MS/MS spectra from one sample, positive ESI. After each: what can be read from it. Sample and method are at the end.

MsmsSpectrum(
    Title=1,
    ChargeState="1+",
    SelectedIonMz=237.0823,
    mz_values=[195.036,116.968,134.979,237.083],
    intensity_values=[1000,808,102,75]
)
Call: Probably not a sample metabolite as such: calcium adduct ion, CaC8H21O3S+. Estimated probability 0.93. RT = 48.2 min

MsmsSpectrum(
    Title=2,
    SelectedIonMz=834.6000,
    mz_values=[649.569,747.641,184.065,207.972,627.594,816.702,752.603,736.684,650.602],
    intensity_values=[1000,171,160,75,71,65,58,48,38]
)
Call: Best ion formula, uncertain: C48H85NO8P+. Estimated probability 0.61. RT = 48.5 min.
Assigned peaks: 649.569 C41H78O3P+ (loss of C7H7NO5); 627.594 C39H79O5+

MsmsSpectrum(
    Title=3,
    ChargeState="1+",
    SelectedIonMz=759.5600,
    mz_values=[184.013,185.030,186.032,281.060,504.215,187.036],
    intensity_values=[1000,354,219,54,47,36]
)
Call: Tentative formulas, best first: C41H80N2O8P+ (score 0.09, explains 73%). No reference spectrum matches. RT = 48.6 min

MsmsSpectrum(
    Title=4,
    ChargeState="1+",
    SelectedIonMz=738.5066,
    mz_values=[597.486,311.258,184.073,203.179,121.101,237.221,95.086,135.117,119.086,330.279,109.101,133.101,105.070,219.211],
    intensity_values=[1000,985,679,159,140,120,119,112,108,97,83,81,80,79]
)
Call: Ion formula C41H73NO8P+; adduct and structure open. Likely class: Glycerophospholipids. Estimated probability 1.00. RT = 48.6 min.
Assigned peaks: 330.279 C22H36NO+; 311.258 C19H35O3+; 237.221 C16H29O+; 219.211 C16H27+; 203.179 C15H23+; 184.073 C5H15NO4P+; 135.117 C10H15+; 133.101 C10H13+; 121.101 C9H13+; 119.086 C9H11+; 109.101 C8H13+; 105.070 C8H9+; 95.086 C7H11+

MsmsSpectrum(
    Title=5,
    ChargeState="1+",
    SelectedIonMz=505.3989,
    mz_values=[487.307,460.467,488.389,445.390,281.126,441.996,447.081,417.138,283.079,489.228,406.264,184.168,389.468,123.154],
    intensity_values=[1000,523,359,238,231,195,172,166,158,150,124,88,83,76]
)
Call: Best ion formula, uncertain: C30H53N2O4+. This scan alone may not settle the call. Some main peaks are unassigned, so the spectrum may be mixed. RT = 48.6 min

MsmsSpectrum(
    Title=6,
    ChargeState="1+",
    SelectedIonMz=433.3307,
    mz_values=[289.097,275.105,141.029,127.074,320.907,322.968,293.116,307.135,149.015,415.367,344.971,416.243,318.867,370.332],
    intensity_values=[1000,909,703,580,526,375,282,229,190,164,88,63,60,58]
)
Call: Best ion formula, uncertain: C27H45O4+. Some main peaks are unassigned, so the spectrum may be mixed. RT = 48.9 min

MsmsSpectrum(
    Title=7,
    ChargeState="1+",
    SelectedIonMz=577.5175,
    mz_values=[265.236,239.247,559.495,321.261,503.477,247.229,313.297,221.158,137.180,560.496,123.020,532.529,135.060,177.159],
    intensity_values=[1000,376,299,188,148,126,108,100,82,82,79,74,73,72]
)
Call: Ion formula C37H69O4+; adduct and structure open. This scan alone may not settle the call. RT = 48.9 min

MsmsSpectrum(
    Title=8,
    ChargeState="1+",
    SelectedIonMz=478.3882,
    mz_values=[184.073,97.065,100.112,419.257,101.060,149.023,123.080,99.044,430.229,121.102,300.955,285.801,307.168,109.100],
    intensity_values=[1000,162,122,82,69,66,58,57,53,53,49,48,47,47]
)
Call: Fragments with one fitting formula: 121.102 C9H13+, 101.060 C5H9O2+, 100.112 C6H14N+, 97.065 C6H9O+. Formula: undetermined. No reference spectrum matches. RT = 48.9 min

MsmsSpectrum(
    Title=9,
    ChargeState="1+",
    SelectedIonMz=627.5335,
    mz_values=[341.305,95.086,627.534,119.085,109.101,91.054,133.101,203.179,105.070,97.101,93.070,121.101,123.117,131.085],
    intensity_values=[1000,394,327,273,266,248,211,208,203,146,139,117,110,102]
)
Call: Best ion formula, uncertain: C41H71O4+. RT = 49.0 min.
Assigned peaks: 627.534 precursor; 341.305 C21H41O3+; 203.179 C15H23+; 133.101 C10H13+; 131.085 C10H11+; 123.117 C9H15+; 121.101 C9H13+; 119.085 C9H11+; 109.101 C8H13+; 105.070 C8H9+; 97.101 C7H13+; 95.086 C7H11+; 93.070 C7H9+; 91.054 C7H7+

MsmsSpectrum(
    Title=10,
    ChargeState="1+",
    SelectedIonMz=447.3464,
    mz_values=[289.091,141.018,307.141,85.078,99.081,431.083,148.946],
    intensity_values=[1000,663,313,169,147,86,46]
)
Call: Best ion formula, uncertain: C28H47O4+. Some main peaks are unassigned, so the spectrum may be mixed. RT = 49.2 min

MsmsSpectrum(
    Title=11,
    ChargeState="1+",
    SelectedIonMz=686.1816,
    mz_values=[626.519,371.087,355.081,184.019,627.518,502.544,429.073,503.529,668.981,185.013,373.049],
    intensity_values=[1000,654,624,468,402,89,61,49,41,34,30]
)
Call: Reads as siloxane background ion. This scan alone may not settle the call. Estimated probability 0.93. RT = 49.2 min

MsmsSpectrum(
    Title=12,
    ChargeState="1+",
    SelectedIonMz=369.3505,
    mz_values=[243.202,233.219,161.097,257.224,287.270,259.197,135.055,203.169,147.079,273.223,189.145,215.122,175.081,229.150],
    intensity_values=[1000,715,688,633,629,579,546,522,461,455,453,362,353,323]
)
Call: Ion formula C27H45+; adduct and structure open. This scan alone may not settle the call. Some main peaks are unassigned, so the spectrum may be mixed. RT = 49.4 min

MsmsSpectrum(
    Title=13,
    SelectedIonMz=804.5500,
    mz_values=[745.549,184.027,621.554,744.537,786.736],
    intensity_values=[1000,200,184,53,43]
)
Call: Best ion formula, uncertain: C44H80NNaO8P+. RT = 49.6 min

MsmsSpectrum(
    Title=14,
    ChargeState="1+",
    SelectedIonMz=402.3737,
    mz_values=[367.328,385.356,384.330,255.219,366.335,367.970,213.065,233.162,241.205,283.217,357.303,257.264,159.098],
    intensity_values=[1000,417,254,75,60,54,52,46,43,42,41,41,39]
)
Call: Ion formula C27H48NO+; adduct and structure open. This scan alone may not settle the call. Some main peaks are unassigned, so the spectrum may be mixed. RT = 49.7 min

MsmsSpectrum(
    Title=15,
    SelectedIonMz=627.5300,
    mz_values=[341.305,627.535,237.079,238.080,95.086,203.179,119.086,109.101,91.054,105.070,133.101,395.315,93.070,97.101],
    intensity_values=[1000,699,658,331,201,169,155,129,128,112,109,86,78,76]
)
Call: Best ion formula, uncertain: C41H71O4+. Estimated probability 0.69. RT = 50.1 min.
Assigned peaks: 627.535 precursor; 395.315 C24H43O4+; 341.305 C21H41O3+; 203.179 C15H23+; 133.101 C10H13+; 119.086 C9H11+; 109.101 C8H13+; 105.070 C8H9+; 97.101 C7H13+; 95.086 C7H11+; 93.070 C7H9+; 91.054 C7H7+

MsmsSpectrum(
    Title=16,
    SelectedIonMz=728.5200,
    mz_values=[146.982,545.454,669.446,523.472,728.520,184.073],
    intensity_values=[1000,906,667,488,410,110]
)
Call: C38H76NNaO8P+; most likely C38H76NO8P as [M+Na]+. No structure assigned. Likely class: Glycerophospholipids. Estimated probability 0.90. RT = 50.3 min.
Assigned peaks: 728.520 precursor; 669.446 C35H67NaO8P+ (loss of C3H9N); 146.982 C2H5NaO4P+

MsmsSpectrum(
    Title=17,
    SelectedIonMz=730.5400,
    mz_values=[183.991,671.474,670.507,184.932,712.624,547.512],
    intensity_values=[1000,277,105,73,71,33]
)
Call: Best ion formula, uncertain: C40H77NO8P+. This scan alone may not settle the call. RT = 50.5 min

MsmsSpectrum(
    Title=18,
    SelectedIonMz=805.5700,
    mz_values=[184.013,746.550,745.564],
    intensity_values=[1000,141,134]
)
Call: A weak lead: PS 36:2, C42H78NO10P, [M+NH4]+. Estimated probability 0.55. RT = 50.6 min

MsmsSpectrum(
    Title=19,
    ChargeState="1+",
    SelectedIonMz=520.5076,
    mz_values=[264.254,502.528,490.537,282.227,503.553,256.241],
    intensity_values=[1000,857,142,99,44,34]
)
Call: Ion formula C34H66NO2+; adduct and structure open. This scan alone may not settle the call. Some main peaks are unassigned, so the spectrum may be mixed. RT = 50.8 min

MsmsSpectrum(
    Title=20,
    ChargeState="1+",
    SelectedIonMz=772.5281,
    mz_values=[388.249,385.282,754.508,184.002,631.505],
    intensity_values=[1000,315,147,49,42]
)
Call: Ion formula C45H75NO7P+; adduct and structure open. This scan alone may not settle the call. Estimated probability 0.96. RT = 50.9 min.
Assigned peaks: 388.249 C23H34NO4+

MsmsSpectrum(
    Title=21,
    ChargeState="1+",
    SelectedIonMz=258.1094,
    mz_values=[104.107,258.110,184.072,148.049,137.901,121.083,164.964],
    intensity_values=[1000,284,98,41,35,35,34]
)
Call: Best ion formula, uncertain: C8H21NO6P+. Likely class: Glycerophospholipids. Estimated probability 0.71. RT = 50.9 min.
Assigned peaks: 258.110 precursor; 104.107 C5H14NO+ (loss of C3H7O5P)

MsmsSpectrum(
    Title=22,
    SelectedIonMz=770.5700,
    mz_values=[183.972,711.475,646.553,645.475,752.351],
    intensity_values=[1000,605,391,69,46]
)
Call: Best ion formula, uncertain: C43H81NO8P+. Some main peaks are unassigned, so the spectrum may be mixed. RT = 51.0 min

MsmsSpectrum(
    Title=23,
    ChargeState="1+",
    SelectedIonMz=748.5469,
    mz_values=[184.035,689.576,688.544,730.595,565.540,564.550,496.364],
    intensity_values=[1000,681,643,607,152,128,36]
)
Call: Best ion formula, uncertain: C40H79NO9P+. This scan alone may not settle the call. RT = 51.1 min

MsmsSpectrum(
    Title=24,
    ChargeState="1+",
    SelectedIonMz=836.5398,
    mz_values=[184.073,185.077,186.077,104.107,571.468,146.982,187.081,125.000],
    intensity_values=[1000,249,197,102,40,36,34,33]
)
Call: C46H79NO10P+; most likely C46H78NO10P as [M+H]+. No structure assigned. This scan alone may not settle the call. Estimated probability 0.87. RT = 51.1 min.
Assigned peaks: 184.073 C5H15NO4P+; 104.107 C5H14NO+

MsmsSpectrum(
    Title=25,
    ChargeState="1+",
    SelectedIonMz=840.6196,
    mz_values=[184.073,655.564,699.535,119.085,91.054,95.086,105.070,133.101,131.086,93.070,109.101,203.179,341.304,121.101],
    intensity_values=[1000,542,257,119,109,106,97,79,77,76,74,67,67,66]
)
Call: Fragments with one fitting formula: 133.101 C10H13+, 131.086 C10H11+, 121.101 C9H13+, 119.085 C9H11+, 109.101 C8H13+, 105.070 C8H9+, 95.086 C7H11+, 93.070 C7H9+, 91.054 C7H7+. Formula: undetermined. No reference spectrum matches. RT = 51.4 min

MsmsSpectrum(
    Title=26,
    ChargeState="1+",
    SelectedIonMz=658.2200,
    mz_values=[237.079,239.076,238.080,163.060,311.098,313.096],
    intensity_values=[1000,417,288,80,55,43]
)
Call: Tentative formulas, best first: C29H37N3NaO13+ (score 0.37, explains 97%). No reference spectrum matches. RT = 51.5 min

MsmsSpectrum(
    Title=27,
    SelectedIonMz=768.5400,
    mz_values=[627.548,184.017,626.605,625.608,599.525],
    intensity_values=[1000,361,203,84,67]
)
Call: Best ion formula, uncertain: C43H77NO8P+. What was isolated is the M+2 isotope of that ion. RT = 52.6 min

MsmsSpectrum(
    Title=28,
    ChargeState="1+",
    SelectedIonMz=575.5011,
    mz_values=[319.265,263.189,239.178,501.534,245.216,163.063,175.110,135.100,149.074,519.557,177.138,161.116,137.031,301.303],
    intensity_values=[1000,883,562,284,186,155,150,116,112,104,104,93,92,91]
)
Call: Ion formula C37H67O4+; adduct and structure open. This scan alone may not settle the call. RT = 52.6 min

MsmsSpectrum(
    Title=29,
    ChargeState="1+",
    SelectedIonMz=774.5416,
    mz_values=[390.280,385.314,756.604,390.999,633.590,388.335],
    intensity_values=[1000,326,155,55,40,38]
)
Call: Ion formula C45H77NO7P+; adduct and structure open. This scan alone may not settle the call. Estimated probability 0.98. RT = 53.6 min.
Assigned peaks: 390.280 C27H36NO+

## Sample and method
Organism: Mus musculus
MS platform: LTQ Orbitrap Velos
Time: 7 days
Material: lung
Method: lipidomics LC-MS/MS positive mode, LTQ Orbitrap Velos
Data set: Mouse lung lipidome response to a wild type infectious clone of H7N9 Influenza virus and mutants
Keywords: omics, lipidomics, H7N9
